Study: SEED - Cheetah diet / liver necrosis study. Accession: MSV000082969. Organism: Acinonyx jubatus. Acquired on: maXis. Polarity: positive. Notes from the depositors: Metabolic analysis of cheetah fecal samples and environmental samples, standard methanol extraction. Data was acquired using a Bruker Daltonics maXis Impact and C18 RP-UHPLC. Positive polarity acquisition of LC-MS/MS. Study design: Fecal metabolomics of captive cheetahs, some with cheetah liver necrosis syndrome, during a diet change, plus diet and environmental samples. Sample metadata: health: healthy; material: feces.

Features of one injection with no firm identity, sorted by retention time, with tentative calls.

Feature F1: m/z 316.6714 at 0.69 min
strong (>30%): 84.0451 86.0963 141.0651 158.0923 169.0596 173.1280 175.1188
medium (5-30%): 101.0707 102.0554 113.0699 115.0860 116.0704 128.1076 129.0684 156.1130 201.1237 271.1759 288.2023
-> Low-mass fragments fit 116.0704 C5H10NO2+, 115.0860 C5H11N2O+, 102.0554 C4H8NO2+, 101.0707 C4H9N2O+, 86.0963 C5H12N+. Possible markers: 86.0963 (leucine or isoleucine immonium).

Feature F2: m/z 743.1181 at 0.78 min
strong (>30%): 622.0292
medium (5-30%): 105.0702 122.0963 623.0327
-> Low-mass fragments fit 122.0963 C8H12N+, 105.0702 C8H9+.

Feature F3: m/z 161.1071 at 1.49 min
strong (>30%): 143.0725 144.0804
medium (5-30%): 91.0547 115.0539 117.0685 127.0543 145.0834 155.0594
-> Likely Tryptamine, NCCc1c[nH]c2ccccc12 (C10H12N2, [M+H]+). Likely class: Indoles and derivatives.
Peaks: 144.0804 C10H10N+ (loss of NH3) | 143.0725 C10H9N+• | 115.0539 C9H7+ (loss of CH6N2) | 91.0547 C7H7+ (loss of C3H6N2)
Chance of each structure for C10H12N2 [M+H]+: Tryptamine, NCCc1c[nH]c2ccccc12 83% | none of these 17%

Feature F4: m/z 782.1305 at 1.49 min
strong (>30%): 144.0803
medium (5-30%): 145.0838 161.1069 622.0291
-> Low-mass fragments fit 161.1069 C10H13N2+, 144.0803 C10H10N+.

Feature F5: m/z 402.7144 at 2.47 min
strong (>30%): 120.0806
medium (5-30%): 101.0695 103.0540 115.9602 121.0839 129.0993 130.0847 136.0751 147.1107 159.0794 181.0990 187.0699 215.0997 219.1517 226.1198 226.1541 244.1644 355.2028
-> Low-mass fragments fit 120.0806 C8H10N+, 103.0540 C8H7+. Possible markers: 120.0806 (phenylalanine immonium).

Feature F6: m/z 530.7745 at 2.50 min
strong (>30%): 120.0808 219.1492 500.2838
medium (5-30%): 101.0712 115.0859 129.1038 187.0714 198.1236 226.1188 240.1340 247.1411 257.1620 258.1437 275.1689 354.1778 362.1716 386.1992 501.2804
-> Low-mass fragments fit 120.0808 C8H10N+, 115.0859 C5H11N2O+, 101.0712 C4H9N2O+. Possible markers: 120.0808 (phenylalanine immonium).

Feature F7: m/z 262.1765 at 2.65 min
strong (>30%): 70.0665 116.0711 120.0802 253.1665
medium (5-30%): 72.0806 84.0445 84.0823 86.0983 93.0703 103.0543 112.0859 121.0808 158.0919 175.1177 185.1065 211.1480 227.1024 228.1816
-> Low-mass fragments fit 158.0919 C6H12N3O2+, 116.0711 C5H10NO2+, 93.0703 C7H9+, 84.0445 C4H6NO+, 72.0806 C4H10N+.

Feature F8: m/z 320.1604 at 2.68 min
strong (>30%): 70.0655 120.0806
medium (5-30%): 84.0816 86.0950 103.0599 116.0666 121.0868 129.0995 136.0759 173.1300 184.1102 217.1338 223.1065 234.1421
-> [M+H]+ of C16H21N3O4; probably Pro-Phe-Gly, O=C(O)CNC(=O)C(Cc1ccccc1)NC(=O)C1CCCN1 or a near isomer. Likely class: Polypeptides.
Peaks: 223.1065 C11H15N2O3+ (loss of C5H7NO) | 217.1338 C13H17N2O+ | 136.0759 C8H10NO+ | 120.0806 C8H10N+ | 84.0816 C5H10N+ | 70.0655 C4H8N+
Chance of each structure for C16H21N3O4 [M+H]+: Pro-Phe-Gly, O=C(O)CNC(=O)C(Cc1ccccc1)NC(=O)C1CCCN1 73% | none of these 27%

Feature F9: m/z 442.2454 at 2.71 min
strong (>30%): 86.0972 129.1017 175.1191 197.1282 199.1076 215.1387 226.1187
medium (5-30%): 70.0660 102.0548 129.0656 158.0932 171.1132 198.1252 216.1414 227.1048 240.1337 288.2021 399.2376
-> Low-mass fragments fit 129.0656 C5H9N2O2+, 102.0548 C4H8NO2+.

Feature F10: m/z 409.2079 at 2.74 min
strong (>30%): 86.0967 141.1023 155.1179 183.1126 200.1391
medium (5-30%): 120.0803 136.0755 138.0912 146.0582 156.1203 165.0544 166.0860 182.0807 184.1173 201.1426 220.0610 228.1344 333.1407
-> Tentatively Asn-Leu-Tyr, CC(C)CC(NC(=O)C(N)CC(N)=O)C(=O)NC(Cc1ccc(O)cc1)C(=O)O or a related isomer (C19H28N4O6, [M+H]+). Likely class: Polypeptides.
Peaks: 228.1344 C10H18N3O3+ | 220.0610 C11H10NO4+ | 200.1391 C9H18N3O2+ | 183.1126 C9H15N2O2+ | 182.0807 C9H12NO3+ | 166.0860 C9H12NO2+ | 165.0544 C9H9O3+ | 155.1179 C8H15N2O+ | 141.1023 C7H13N2O+ | 138.0912 C8H12NO+ | 136.0755 C8H10NO+ | 120.0803 C8H10N+ | 86.0967 C5H12N+
Chance of each structure for C19H28N4O6 [M+H]+: Asn-Leu-Tyr, CC(C)CC(NC(=O)C(N)CC(N)=O)C(=O)NC(Cc1ccc(O)cc1)C(=O)O 42% | Asn-Ile-Tyr, CCC(C)C(NC(=O)C(N)CC(N)=O)C(=O)NC(Cc1ccc(O)cc1)C(=O)O 10% | none of these 48%

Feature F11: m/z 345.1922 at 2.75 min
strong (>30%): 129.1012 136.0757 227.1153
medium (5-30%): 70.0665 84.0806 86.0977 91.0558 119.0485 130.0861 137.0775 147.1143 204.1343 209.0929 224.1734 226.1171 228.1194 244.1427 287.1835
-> Low-mass fragments fit 136.0757 C8H10NO+, 130.0861 C6H12NO2+, 84.0806 C5H10N+. Possible markers: 136.0757 (tyrosine immonium), 84.0806 (lysine or pipecolate immonium).

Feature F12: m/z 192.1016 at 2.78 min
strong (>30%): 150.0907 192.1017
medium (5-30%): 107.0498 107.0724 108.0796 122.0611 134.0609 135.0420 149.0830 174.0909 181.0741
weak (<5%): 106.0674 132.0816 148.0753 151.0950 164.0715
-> The ion is C11H14NO2+. This scan alone may not settle the call.
Peaks: 192.1017 precursor | 174.0909 C11H12NO+ (loss of H2O) | 150.0907 C9H12NO+ (loss of C2H2O) | 149.0830 C9H11NO+• | 148.0753 C9H10NO+ (loss of C2H4O) | 107.0724 C7H9N+• | 107.0498 C7H7O+ (loss of C4H7NO)

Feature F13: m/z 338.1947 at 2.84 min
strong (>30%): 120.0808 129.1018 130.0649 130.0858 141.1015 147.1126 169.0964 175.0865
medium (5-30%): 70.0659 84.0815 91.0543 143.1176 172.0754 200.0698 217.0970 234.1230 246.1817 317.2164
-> Low-mass fragments fit 147.1126 C6H15N2O2+, 143.1176 C7H15N2O+, 130.0649 C9H8N+, 120.0808 C8H10N+, 91.0543 C7H7+. Possible markers: 130.0649 (indole methylene), 120.0808 (phenylalanine immonium), 91.0543 (benzyl or tropylium).

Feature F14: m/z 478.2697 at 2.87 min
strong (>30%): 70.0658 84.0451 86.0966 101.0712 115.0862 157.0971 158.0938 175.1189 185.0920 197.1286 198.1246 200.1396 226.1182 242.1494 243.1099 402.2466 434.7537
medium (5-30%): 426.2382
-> Ion formula probably C28H36N3O4+. Another ion of the same compound would help confirm this.
Peaks: 426.2382 C24H32N3O4+ (loss of C4H4) | 242.1494 C11H20N3O3+ | 226.1182 C10H16N3O3+ | 200.1396 C9H18N3O2+ | 197.1286 C10H17N2O2+ | 185.0920 C8H13N2O3+ | 157.0971 C7H13N2O2+ | 115.0862 C5H11N2O+ | 101.0712 C4H9N2O+ | 86.0966 C5H12N+ | 84.0451 C4H6NO+ | 70.0658 C4H8N+

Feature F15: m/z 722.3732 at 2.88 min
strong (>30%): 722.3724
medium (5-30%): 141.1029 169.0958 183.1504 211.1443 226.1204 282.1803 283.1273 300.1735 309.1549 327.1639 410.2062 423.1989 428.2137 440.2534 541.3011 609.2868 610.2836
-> C33H52N7O11+; most likely C33H51N7O11 as [M+H]+. No structure assigned. Likely class: Polypeptides.
Peaks: 722.3724 precursor | 609.2868 C27H41N6O10+ | 440.2534 C25H34N3O4+ | 410.2062 C23H28N3O4+ | 327.1639 C13H27O9+ | 300.1735 C22H22N+ | 282.1803 C14H24N3O3+ | 211.1443 C11H19N2O2+ | 169.0958 C6H11N5O+• | 141.1029 C7H13N2O+

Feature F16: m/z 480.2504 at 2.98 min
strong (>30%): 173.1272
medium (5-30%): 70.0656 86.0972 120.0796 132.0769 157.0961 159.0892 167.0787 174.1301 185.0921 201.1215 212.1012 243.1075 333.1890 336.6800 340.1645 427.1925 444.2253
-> Low-mass fragments fit 70.0656 C4H8N+. Possible markers: 70.0656 (proline immonium).

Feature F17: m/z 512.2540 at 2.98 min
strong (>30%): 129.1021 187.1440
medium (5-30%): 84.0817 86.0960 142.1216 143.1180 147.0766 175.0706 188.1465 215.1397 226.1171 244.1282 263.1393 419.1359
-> Low-mass fragments fit 147.0766 C5H11N2O3+, 143.1180 C7H15N2O+, 129.1021 C6H13N2O+, 86.0960 C5H12N+.

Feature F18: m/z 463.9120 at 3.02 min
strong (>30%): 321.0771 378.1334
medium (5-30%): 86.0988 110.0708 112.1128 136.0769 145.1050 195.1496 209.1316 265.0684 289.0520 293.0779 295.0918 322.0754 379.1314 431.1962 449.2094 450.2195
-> Low-mass fragments fit 110.0708 C5H8N3+. Possible markers: 110.0708 (histidine immonium).

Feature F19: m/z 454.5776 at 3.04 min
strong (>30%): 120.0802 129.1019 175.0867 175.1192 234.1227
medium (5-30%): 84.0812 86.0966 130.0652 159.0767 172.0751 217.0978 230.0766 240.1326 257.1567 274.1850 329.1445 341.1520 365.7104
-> Low-mass fragments fit 130.0652 C9H8N+, 120.0802 C8H10N+, 86.0966 C5H12N+, 84.0812 C5H10N+. Possible markers: 130.0652 (indole methylene), 120.0802 (phenylalanine immonium), 86.0966 (leucine or isoleucine immonium).

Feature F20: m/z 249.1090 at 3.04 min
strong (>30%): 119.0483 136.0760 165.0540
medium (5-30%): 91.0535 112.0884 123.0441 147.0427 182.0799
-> The ion is C12H18NaO4+. Another ion of the same compound would help confirm this.

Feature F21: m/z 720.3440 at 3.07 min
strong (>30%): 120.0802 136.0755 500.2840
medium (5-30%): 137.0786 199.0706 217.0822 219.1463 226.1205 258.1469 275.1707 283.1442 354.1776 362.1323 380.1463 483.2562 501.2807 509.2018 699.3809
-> Low-mass fragments fit 136.0755 C8H10NO+, 120.0802 C8H10N+. Possible markers: 136.0755 (tyrosine immonium), 120.0802 (phenylalanine immonium).

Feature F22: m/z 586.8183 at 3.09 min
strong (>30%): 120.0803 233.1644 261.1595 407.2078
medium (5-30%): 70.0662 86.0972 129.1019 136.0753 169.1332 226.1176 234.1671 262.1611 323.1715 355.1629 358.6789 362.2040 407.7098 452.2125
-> Low-mass fragments fit 129.1019 C6H13N2O+, 120.0803 C8H10N+. Possible markers: 120.0803 (phenylalanine immonium).

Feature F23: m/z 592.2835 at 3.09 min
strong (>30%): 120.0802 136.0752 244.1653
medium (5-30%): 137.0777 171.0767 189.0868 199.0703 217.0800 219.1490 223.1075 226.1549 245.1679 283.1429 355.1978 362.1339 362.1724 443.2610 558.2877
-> Low-mass fragments fit 120.0802 C8H10N+. Possible markers: 120.0802 (phenylalanine immonium).

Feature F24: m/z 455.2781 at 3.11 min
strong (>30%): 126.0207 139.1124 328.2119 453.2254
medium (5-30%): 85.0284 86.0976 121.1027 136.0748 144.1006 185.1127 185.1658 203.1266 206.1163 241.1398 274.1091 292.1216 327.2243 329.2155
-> Low-mass fragments fit 85.0284 C4H5O2+.

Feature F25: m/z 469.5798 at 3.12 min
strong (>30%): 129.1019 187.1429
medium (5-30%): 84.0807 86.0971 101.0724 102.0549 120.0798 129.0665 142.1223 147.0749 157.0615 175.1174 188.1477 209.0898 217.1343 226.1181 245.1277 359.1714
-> Low-mass fragments fit 120.0798 C8H10N+, 102.0549 C4H8NO2+, 84.0807 C5H10N+. Possible markers: 84.0807 (lysine or pipecolate immonium).
